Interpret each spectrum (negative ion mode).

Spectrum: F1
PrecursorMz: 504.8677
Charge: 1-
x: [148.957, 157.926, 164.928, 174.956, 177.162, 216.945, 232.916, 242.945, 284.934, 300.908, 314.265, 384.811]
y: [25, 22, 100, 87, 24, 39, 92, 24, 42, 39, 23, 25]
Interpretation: Reads as inorganic or metal-containing ion. Elutes at 4.0 min. Energy setting: 25.

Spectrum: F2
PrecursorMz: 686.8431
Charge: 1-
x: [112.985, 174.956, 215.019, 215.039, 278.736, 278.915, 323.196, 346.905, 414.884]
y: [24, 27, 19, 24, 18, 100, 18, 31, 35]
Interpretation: Reads as inorganic or metal-containing ion. Elutes at 4.0 min. Energy setting: 25.

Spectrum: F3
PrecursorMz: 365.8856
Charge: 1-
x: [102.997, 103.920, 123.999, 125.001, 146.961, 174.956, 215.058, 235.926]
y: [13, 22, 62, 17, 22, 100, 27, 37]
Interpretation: Reads as inorganic or metal-containing ion. A better scan would help confirm this. Elutes at 4.0 min. Energy setting: 25.

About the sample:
Sample origin: Homo sapiens
Mass spectrometer: ABI Sciex 6600 TripleTOF
Strain: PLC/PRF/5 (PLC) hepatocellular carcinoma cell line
Genotype: circLARP2 knockout
Material: Cultured cells
Sample: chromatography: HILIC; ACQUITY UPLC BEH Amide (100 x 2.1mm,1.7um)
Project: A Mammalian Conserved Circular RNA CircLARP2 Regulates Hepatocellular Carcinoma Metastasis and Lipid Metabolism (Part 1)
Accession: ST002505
